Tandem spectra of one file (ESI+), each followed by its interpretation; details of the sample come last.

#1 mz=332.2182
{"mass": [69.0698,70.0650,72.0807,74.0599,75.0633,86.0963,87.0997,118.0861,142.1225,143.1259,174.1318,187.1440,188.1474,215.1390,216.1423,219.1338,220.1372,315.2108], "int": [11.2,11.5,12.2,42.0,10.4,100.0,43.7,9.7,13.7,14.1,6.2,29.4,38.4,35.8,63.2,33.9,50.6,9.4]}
Tentatively Ile-Thr-Val, CCC(C)C(N)C(=O)NC(C(=O)NC(C(=O)O)C(C)C)C(C)O or a related isomer (C15H29N3O5, [M+H]+). Estimated probability 0.51. Elutes at 244 s.
Structure candidates for C15H29N3O5 [M+H]+, most likely first: 0.25 Ile-Thr-Val, CCC(C)C(N)C(=O)NC(C(=O)NC(C(=O)O)C(C)C)C(C)O | 0.75 none of these

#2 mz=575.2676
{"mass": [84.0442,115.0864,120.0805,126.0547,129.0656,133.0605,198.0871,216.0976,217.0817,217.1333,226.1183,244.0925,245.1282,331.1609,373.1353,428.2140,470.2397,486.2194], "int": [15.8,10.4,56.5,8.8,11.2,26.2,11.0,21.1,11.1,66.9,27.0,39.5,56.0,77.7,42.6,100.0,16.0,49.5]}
Fragments with one fitting formula: 129.0656 C5H9N2O2+, 126.0547 C6H8NO2+, 120.0805 C8H10N+, 115.0864 C5H11N2O+, 84.0442 C4H6NO+. Often a marker: 120.0805 (phenylalanine immonium), 84.0442 (glutamate or glutamine fragment); isomers are possible. Formula candidates: C23H39N6O11+ 0.17. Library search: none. Elutes at 248 s.

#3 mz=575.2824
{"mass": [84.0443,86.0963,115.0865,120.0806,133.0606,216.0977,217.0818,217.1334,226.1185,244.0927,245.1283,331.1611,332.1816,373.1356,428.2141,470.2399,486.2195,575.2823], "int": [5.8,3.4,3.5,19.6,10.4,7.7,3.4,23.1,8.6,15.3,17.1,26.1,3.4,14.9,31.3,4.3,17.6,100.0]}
Likely NC(=O)CCC(NC(=O)C1CCCN1C(=O)C1CCCN1C(=O)C(N)Cc1ccccc1)C(=O)NC(CO)C(=O)O or a close isomer (C27H38N6O8, [M+H]+). Class: Polypeptides. Estimated probability 0.78. Elutes at 250 s.
Structure candidates for C27H38N6O8 [M+H]+, most likely first: 0.78 NC(=O)CCC(NC(=O)C1CCCN1C(=O)C1CCCN1C(=O)C(N)Cc1ccccc1)C(=O)NC(CO)C(=O)O | 0.22 none of these

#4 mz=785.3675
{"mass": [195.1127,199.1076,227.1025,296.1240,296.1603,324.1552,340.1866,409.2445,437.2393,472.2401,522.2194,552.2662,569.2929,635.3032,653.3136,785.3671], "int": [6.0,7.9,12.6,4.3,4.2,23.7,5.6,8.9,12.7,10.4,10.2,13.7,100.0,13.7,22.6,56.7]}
Likely formula C33H52N8O14 ([M+H]+, ion C33H53N8O14+). Estimated probability 0.80. Elutes at 250 s.

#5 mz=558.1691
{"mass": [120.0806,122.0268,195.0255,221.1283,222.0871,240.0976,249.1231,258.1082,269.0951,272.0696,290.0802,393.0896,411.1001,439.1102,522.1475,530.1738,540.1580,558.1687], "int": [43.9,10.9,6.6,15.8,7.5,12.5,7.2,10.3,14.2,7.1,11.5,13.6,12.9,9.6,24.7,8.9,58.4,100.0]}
Mass differences fit H2O to 540.1580, CO to 530.1738, 2 H2O to 522.1475. Likely formula C22H31N5O8S2 ([M+H]+, ion C22H32N5O8S2+). Estimated probability 0.83. Elutes at 252 s.

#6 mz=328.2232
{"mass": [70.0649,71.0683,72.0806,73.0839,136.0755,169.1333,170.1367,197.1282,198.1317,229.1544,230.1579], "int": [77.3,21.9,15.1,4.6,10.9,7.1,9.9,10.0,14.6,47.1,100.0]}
Ion formula C16H30N3O4+; adduct and structure open. Estimated probability 1.00. Elutes at 258 s.

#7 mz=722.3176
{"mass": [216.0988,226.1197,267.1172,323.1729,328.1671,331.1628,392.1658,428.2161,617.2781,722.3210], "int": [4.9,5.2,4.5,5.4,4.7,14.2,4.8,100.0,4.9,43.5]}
Ion formula probably C32H48N7O10S+. Estimated probability 0.67. Elutes at 259 s.
Structure candidates for C32H47N7O10S [M+H]+, most likely first: 0.10 CS(=O)CCC(N)C(=O)NC(Cc1ccccc1)C(=O)N1CCCC1C(=O)N1CCCC1C(=O)NC(CCC(N)=O)C(=O)NC(CO)C(=O)O (in silico) | 0.90 none of these

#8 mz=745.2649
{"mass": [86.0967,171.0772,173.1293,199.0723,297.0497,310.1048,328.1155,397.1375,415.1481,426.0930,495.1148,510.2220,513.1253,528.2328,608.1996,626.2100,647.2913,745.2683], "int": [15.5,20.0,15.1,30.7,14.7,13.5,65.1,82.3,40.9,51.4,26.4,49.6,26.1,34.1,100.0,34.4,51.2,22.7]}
Fragments with one fitting formula: 86.0967 C5H12N+. Often a marker: 86.0967 (leucine or isoleucine immonium); isomers are possible. No confident formula. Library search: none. Elutes at 259 s.

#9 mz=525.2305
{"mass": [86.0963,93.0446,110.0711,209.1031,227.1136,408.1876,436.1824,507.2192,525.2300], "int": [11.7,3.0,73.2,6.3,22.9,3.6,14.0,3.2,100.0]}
Likely formula C22H32N6O9 ([M+H]+, ion C22H33N6O9+). Class: Polypeptides. Estimated probability 0.76. Elutes at 262 s.

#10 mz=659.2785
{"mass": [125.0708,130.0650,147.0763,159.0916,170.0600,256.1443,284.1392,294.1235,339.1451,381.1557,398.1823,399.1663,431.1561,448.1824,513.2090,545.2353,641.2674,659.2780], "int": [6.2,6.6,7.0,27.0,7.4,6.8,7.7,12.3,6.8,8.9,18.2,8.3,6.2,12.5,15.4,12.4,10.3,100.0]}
Mass differences fit H2O to 641.2674. Likely NC(=O)CCC(NC(=O)C(CC(=O)O)NC(=O)C(Cc1c[nH]c2ccccc12)NC(=O)C1CCCN1C(=O)C(N)CC(N)=O)C(=O)O or a close isomer (C29H38N8O10, [M+H]+). Class: Polypeptides. Estimated probability 0.72. Elutes at 265 s.
Structure candidates for C29H38N8O10 [M+H]+, most likely first: 0.72 NC(=O)CCC(NC(=O)C(CC(=O)O)NC(=O)C(Cc1c[nH]c2ccccc12)NC(=O)C1CCCN1C(=O)C(N)CC(N)=O)C(=O)O | 0.28 none of these

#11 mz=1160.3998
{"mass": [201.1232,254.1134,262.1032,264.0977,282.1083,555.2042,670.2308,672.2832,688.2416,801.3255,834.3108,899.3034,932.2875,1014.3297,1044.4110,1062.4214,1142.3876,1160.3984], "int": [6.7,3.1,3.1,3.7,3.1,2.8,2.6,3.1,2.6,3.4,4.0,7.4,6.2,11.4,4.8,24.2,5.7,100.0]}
Mass differences fit H2O to 1142.3876, H3PO4 to 1062.4214. No confident formula. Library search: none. Elutes at 267 s.

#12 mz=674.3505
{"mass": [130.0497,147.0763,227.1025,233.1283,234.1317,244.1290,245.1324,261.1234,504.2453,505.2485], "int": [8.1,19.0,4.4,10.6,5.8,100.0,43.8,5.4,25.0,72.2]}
Tentatively CC(N)C(=O)NC(C(=O)N1CCCC1C(=O)NC(Cc1ccc(O)cc1)C(=O)N1CCCC1C(=O)NC(CCC(N)=O)C(=O)O)C(C)C or a related isomer (C32H47N7O9, [M+H]+). Estimated probability 0.51. Elutes at 269 s.
Structure candidates for C32H47N7O9 [M+H]+, most likely first: 0.35 CC(N)C(=O)NC(C(=O)N1CCCC1C(=O)NC(Cc1ccc(O)cc1)C(=O)N1CCCC1C(=O)NC(CCC(N)=O)C(=O)O)C(C)C | 0.65 none of these

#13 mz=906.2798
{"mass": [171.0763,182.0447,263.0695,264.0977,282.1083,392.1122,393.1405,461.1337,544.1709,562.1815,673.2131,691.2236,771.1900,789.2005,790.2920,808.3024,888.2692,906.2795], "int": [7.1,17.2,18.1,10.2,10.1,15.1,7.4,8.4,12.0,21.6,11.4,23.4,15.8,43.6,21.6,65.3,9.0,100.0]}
Mass differences fit H2O to 888.2692, H3PO4 to 808.3024. Fragments with one fitting formula: 171.0763 C7H11N2O3+. No confident formula. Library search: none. Elutes at 270 s.

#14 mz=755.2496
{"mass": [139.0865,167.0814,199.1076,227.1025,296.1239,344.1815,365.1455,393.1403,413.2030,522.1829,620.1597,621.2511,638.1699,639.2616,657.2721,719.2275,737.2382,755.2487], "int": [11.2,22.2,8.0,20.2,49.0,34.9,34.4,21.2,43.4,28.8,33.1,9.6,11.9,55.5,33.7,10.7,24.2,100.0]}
Mass differences fit H2O to 737.2382, 2 H2O to 719.2275, H3PO4 to 657.2721. Fragments with one fitting formula: 167.0814 C8H11N2O2+, 139.0865 C7H11N2O+. Formula candidates: C27H44N6O17P+ 0.15. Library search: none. Elutes at 274 s.

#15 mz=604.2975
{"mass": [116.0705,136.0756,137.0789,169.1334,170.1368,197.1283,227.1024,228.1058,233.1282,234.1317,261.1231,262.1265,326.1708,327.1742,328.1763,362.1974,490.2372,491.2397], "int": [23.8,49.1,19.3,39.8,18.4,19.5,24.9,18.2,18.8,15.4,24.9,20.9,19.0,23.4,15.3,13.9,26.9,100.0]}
Likely beta-casochemotide-1, CC(C)C(NC(=O)C1CCCN1C(=O)C(N)Cc1ccc(O)cc1)C(=O)NC(CCC(=O)O)C(=O)N1CCCC1C(=O)O or a close isomer (C29H41N5O9, [M+H]+). Class: Polypeptides. Estimated probability 0.72. Elutes at 277 s.
Structure candidates for C29H41N5O9 [M+H]+, most likely first: 0.72 beta-casochemotide-1, CC(C)C(NC(=O)C1CCCN1C(=O)C(N)Cc1ccc(O)cc1)C(=O)NC(CCC(=O)O)C(=O)N1CCCC1C(=O)O | 0.28 none of these

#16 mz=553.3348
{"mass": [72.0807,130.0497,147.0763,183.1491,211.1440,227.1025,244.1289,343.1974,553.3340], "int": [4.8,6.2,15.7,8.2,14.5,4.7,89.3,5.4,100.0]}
Tentatively CC(C)CC(N)C(=O)N1CCCC1C(=O)NC(C(=O)N1CCCC1C(=O)NC(CCC(N)=O)C(=O)O)C(C)C or a related isomer (C26H44N6O7, [M+H]+). Estimated probability 0.53. Elutes at 288 s.
Structure candidates for C26H44N6O7 [M+H]+, most likely first: 0.53 CC(C)CC(N)C(=O)N1CCCC1C(=O)NC(C(=O)N1CCCC1C(=O)NC(CCC(N)=O)C(=O)O)C(C)C | 0.07 CCC(C)C(N)C(=O)N1CCCC1C(=O)NC(C(=O)N1CCCC1C(=O)NC(CCC(N)=O)C(=O)O)C(C)C (in silico) | 0.40 none of these

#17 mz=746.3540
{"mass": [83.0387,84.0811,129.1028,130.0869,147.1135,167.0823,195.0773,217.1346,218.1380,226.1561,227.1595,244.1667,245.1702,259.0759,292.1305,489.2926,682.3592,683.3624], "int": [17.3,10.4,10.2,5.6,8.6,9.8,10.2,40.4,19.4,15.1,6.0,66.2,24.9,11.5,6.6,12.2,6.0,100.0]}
Likely formula C35H51N7O9S ([M+H]+, ion C35H52N7O9S+). Class: Polypeptides. Estimated probability 0.83. Elutes at 289 s.
Structure candidates for C35H51N7O9S [M+H]+, most likely first: 0.18 CS(=O)CCC(NC(=O)C1CCC(=O)N1)C(=O)N1CCCC1C(=O)NC(Cc1ccccc1)C(=O)N1CCCC1C(=O)NC(CCCCN)C(=O)O (in silico) | 0.82 none of these

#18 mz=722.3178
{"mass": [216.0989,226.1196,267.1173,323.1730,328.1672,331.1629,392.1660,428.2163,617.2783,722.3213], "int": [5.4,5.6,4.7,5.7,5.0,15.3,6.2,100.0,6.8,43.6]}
Ion formula probably C32H48N7O10S+. Estimated probability 0.67. Elutes at 292 s.
Structure candidates for C32H47N7O10S [M+H]+, most likely first: 0.10 CS(=O)CCC(N)C(=O)NC(Cc1ccccc1)C(=O)N1CCCC1C(=O)N1CCCC1C(=O)NC(CCC(N)=O)C(=O)NC(CO)C(=O)O (in silico) | 0.90 none of these

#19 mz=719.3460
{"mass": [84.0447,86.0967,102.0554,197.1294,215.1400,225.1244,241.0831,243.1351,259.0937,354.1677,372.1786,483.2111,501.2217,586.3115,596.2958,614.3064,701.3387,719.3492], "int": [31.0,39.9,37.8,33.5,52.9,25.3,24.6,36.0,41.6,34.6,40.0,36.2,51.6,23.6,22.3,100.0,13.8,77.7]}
Likely formula C30H50N6O14 ([M+H]+, ion C30H51N6O14+). Elutes at 296 s.

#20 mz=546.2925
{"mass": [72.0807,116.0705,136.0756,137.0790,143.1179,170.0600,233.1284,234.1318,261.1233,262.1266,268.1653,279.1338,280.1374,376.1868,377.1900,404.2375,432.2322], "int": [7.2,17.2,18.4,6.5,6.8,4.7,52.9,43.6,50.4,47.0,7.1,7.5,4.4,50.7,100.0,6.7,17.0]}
Tentatively CC(N)C(=O)NC(C(=O)N1CCCC1C(=O)NC(Cc1ccc(O)cc1)C(=O)N1CCCC1C(=O)O)C(C)C or a related isomer (C27H39N5O7, [M+H]+). Class: Polypeptides. Estimated probability 0.52. Elutes at 297 s.
Structure candidates for C27H39N5O7 [M+H]+, most likely first: 0.10 CC(N)C(=O)NC(C(=O)N1CCCC1C(=O)NC(Cc1ccc(O)cc1)C(=O)N1CCCC1C(=O)O)C(C)C | 0.90 none of these

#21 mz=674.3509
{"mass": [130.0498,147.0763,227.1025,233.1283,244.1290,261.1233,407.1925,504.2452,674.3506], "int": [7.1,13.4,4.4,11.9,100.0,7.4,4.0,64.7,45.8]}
Tentatively CC(N)C(=O)NC(C(=O)N1CCCC1C(=O)NC(Cc1ccc(O)cc1)C(=O)N1CCCC1C(=O)NC(CCC(N)=O)C(=O)O)C(C)C or a related isomer (C32H47N7O9, [M+H]+). Estimated probability 0.52. Elutes at 298 s.
Structure candidates for C32H47N7O9 [M+H]+, most likely first: 0.52 CC(N)C(=O)NC(C(=O)N1CCCC1C(=O)NC(Cc1ccc(O)cc1)C(=O)N1CCCC1C(=O)NC(CCC(N)=O)C(=O)O)C(C)C | 0.48 none of these

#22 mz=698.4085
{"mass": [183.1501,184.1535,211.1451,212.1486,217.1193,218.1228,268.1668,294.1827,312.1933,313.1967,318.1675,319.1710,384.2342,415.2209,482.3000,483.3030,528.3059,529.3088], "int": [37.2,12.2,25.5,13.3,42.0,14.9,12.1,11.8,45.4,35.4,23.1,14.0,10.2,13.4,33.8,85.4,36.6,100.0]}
Likely formula C32H55N7O10 ([M+H]+, ion C32H56N7O10+). Class: Polypeptides. A better scan would help confirm this. Estimated probability 0.92. Elutes at 298 s.

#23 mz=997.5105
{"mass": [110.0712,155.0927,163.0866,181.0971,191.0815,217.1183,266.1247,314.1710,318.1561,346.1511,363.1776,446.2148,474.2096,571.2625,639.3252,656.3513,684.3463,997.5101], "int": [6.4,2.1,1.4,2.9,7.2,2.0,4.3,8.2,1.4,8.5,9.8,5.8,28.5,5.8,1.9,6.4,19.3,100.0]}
Likely formula C46H68N12O13 ([M+H]+, ion C46H69N12O13+). Estimated probability 0.71. Elutes at 301 s.
Structure candidates for C46H68N12O13 [M+H]+, most likely first: 0.08 CC(C)CC(NC(=O)C1CCCN1C(=O)C(CCC(N)=O)NC(=O)C(Cc1cnc[nH]1)NC(=O)C1CCCN1C(=O)C1CCC(=O)N1)C(=O)N1CCCC1C(=O)N1CCCC1C(=O)NC(C(=O)O)C(C)O (in silico) | 0.03 CCC(C)C(NC(=O)C1CCCN1C(=O)C(CCC(N)=O)NC(=O)C(Cc1cnc[nH]1)NC(=O)C1CCCN1C(=O)C1CCC(=O)N1)C(=O)N1CCCC1C(=O)N1CCCC1C(=O)NC(C(=O)O)C(C)O (in silico) | 0.89 none of these

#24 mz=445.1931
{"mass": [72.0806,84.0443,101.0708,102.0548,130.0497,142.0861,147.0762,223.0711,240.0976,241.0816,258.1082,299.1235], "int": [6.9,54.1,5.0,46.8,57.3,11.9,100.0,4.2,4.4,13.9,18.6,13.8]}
Likely magnesium adduct ion: MgC16H36NO9Cl+. Estimated probability 0.55. Elutes at 302 s.

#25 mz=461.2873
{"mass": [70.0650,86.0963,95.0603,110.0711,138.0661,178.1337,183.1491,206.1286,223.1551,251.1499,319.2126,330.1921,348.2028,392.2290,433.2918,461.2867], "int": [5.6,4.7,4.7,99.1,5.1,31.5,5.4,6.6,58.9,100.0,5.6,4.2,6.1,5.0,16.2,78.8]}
Mass differences fit CO to 433.2918. Fragments with one fitting formula: 138.0661 C6H8N3O+, 110.0711 C5H8N3+, 70.0650 C4H8N+. Often a marker: 110.0711 (histidine immonium); isomers are possible. Formula candidates: C23H37N6O4+ 0.29. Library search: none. Elutes at 307 s.

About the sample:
Instrument: Orbitrap Fusion Lumos
Preparation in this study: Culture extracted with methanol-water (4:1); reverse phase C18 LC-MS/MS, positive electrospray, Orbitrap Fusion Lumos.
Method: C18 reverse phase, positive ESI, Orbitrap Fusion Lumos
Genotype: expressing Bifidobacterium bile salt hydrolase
Material: bacterial culture
Extract: methanol-water (4:1)
Run type: medium control
Strain: BL21(DE3)
Bile acid set: unconjugated (CD)
Data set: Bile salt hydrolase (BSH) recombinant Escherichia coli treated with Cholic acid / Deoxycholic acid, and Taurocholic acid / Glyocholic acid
